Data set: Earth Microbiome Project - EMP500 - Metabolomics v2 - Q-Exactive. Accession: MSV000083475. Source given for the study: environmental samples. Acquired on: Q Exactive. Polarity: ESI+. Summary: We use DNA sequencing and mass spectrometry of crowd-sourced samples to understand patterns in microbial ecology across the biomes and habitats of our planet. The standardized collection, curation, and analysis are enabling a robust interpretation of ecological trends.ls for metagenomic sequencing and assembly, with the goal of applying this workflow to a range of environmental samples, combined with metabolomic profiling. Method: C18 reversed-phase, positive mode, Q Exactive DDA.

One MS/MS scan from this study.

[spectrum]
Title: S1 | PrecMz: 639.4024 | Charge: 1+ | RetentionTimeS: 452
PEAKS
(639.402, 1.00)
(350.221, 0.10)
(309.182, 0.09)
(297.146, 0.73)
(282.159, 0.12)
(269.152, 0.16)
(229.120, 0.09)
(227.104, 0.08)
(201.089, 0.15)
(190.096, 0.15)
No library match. Tentative formulas, best first: C40H56NaO5+, score 0.12.
